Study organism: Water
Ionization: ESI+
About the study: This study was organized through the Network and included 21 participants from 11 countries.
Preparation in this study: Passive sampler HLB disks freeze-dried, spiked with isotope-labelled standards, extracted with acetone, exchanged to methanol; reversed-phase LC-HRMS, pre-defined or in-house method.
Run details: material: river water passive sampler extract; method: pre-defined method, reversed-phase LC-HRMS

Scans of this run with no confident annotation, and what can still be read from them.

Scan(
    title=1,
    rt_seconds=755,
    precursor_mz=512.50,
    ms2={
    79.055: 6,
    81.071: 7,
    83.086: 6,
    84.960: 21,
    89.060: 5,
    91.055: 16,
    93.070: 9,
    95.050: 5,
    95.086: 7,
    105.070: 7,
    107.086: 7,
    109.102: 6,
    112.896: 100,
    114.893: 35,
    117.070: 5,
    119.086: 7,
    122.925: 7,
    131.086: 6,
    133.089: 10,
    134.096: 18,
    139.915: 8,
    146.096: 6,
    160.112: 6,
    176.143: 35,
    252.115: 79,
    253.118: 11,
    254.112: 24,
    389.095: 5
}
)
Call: Reads as inorganic or metal-containing ion. This scan alone may not settle the call. (p = 0.78)

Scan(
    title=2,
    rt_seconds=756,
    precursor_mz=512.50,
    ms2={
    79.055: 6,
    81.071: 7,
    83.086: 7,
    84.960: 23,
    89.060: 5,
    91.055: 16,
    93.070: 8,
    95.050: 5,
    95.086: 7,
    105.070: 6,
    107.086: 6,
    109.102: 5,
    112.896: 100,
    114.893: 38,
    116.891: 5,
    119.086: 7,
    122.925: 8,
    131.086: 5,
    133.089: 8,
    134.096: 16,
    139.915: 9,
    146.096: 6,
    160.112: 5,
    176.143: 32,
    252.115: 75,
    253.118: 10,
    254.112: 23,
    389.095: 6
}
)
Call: Reads as inorganic or metal-containing ion. This scan alone may not settle the call. (p = 0.78)

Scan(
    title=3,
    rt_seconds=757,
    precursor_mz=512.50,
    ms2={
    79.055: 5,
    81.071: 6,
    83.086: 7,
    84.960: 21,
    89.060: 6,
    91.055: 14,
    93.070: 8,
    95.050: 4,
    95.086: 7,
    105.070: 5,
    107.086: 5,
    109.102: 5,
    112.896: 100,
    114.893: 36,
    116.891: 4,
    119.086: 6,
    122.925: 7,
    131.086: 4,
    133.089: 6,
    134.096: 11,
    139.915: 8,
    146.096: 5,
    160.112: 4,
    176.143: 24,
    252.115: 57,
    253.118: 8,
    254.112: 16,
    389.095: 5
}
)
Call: Reads as inorganic or metal-containing ion. This scan alone may not settle the call. (p = 0.78)

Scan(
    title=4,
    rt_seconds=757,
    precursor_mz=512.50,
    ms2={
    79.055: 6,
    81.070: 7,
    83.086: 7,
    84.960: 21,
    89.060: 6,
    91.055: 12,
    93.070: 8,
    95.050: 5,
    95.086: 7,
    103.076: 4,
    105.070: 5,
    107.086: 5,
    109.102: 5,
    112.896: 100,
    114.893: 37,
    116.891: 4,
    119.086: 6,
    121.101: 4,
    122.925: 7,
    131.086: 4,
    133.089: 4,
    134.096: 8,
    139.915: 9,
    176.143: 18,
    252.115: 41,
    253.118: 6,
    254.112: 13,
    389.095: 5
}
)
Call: Reads as inorganic or metal-containing ion. This scan alone may not settle the call. (p = 0.78)

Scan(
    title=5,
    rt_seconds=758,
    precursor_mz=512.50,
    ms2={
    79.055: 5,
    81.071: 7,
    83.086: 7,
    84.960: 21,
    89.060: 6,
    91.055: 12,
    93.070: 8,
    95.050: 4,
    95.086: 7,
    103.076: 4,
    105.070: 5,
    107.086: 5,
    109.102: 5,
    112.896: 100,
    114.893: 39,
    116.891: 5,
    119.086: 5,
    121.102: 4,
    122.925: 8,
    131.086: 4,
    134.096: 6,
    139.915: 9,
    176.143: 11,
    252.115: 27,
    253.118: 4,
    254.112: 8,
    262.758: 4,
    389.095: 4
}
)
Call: Reads as inorganic or metal-containing ion. This scan alone may not settle the call. (p = 0.78)

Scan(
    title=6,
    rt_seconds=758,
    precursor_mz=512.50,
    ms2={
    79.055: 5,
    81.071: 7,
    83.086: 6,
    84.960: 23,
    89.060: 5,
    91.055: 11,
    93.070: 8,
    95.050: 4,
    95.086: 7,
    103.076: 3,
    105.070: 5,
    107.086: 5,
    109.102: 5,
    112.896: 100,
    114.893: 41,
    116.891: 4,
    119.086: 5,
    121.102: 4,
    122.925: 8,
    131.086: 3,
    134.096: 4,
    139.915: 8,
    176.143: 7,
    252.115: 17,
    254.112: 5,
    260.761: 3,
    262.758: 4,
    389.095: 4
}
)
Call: Reads as inorganic or metal-containing ion. This scan alone may not settle the call. (p = 0.78)

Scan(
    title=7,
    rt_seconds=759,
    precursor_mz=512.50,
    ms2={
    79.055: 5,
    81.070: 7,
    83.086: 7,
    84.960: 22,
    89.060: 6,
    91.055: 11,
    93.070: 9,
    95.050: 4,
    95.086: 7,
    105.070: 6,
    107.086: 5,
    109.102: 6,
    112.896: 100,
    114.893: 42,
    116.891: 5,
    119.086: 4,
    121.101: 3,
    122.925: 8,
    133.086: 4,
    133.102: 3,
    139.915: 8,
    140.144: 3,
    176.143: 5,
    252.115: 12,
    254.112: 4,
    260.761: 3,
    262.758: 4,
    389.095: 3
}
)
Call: Reads as inorganic or metal-containing ion. This scan alone may not settle the call. (p = 0.78)

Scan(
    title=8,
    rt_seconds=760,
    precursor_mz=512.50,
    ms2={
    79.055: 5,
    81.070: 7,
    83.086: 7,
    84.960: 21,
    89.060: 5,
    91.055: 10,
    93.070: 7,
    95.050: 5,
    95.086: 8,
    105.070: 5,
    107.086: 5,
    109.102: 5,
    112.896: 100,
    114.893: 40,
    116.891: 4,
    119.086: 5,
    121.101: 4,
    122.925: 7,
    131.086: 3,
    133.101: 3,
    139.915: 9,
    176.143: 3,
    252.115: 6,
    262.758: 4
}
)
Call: Reads as inorganic or metal-containing ion. This scan alone may not settle the call. (p = 0.78)

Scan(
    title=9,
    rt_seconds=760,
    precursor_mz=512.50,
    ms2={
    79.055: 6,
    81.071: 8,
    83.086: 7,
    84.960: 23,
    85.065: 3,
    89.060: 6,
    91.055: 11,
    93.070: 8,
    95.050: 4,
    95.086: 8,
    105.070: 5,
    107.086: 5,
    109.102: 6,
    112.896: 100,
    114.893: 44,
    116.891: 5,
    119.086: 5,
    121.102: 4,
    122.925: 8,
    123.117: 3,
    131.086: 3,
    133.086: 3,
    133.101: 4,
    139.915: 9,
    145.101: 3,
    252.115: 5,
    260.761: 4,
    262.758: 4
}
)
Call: Reads as inorganic or metal-containing ion. This scan alone may not settle the call. (p = 0.78)

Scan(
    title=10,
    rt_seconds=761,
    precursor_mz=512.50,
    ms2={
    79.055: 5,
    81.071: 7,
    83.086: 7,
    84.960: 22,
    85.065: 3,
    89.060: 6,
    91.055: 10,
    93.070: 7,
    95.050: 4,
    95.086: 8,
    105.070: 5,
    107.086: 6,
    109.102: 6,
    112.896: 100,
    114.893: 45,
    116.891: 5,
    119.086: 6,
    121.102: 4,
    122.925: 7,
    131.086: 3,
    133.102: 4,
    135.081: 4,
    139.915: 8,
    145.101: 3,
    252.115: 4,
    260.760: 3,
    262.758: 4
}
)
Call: Reads as inorganic or metal-containing ion. This scan alone may not settle the call. (p = 0.78)

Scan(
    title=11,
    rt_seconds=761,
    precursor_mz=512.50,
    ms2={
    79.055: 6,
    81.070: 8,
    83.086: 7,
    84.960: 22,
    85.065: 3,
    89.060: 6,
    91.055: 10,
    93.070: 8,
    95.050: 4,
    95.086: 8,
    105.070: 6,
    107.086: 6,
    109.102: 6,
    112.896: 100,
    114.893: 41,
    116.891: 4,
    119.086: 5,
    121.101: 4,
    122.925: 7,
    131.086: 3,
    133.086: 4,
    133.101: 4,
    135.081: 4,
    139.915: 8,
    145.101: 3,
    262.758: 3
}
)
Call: Reads as inorganic or metal-containing ion. This scan alone may not settle the call. (p = 0.78)

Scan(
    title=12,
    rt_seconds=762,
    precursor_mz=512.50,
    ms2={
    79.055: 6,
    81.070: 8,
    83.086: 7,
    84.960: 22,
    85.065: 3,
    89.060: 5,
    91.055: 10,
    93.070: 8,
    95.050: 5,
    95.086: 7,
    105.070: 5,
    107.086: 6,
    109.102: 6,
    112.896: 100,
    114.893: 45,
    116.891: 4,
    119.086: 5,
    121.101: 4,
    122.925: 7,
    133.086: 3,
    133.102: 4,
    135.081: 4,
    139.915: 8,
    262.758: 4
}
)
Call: Reads as inorganic or metal-containing ion. This scan alone may not settle the call. (p = 0.78)

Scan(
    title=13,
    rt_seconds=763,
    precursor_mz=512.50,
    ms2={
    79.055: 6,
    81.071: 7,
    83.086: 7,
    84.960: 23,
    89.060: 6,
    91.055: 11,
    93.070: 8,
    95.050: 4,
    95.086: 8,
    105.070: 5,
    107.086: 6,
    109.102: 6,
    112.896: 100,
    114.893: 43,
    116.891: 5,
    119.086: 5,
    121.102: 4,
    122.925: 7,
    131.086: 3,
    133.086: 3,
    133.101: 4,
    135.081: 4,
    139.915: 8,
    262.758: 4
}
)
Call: Reads as inorganic or metal-containing ion. This scan alone may not settle the call. (p = 0.78)

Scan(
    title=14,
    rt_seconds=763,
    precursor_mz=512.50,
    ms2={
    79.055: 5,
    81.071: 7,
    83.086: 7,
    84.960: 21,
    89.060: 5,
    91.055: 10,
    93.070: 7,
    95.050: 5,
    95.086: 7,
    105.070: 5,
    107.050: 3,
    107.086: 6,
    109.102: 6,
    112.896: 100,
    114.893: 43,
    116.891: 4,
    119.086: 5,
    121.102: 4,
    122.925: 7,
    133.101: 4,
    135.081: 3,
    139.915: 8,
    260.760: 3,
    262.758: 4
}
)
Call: Reads as inorganic or metal-containing ion. This scan alone may not settle the call. (p = 0.78)

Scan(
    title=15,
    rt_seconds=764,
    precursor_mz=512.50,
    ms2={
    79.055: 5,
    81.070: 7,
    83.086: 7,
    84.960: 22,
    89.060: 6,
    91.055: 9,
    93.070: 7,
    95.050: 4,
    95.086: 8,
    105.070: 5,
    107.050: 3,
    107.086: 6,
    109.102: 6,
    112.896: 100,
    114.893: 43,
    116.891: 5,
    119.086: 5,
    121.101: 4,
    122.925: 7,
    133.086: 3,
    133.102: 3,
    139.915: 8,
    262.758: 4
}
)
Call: Reads as inorganic or metal-containing ion. This scan alone may not settle the call. (p = 0.78)

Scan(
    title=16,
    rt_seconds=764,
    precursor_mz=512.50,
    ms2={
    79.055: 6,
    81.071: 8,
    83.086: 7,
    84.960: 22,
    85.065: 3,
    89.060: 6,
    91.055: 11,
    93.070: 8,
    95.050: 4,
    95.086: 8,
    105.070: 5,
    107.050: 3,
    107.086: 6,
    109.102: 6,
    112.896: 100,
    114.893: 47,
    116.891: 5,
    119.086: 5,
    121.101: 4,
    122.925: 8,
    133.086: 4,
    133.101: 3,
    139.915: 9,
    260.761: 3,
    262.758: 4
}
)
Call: Reads as inorganic or metal-containing ion. This scan alone may not settle the call. (p = 0.78)

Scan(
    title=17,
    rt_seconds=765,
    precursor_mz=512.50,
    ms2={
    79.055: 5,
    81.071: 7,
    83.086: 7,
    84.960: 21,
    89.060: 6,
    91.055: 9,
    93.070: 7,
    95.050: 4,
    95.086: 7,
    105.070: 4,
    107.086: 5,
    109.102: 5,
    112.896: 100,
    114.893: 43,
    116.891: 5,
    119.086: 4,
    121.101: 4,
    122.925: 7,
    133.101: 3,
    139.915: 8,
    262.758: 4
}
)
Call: Reads as inorganic or metal-containing ion. This scan alone may not settle the call. (p = 0.78)

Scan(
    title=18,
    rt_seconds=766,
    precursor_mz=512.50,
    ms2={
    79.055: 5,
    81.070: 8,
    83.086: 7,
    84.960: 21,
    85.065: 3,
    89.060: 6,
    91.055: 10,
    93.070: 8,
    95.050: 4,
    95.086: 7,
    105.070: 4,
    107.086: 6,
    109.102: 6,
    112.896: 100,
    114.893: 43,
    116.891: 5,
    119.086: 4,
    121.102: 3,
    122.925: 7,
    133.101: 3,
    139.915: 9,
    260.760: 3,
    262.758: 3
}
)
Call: Reads as inorganic or metal-containing ion. This scan alone may not settle the call. (p = 0.78)

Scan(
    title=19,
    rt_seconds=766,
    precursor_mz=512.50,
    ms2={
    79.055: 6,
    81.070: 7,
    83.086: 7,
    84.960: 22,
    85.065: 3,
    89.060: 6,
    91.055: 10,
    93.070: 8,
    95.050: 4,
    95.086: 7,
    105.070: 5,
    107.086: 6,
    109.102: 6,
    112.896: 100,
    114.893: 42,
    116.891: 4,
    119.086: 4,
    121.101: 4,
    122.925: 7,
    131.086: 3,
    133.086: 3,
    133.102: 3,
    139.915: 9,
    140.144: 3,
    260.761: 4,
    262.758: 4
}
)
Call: Reads as inorganic or metal-containing ion. This scan alone may not settle the call. (p = 0.78)
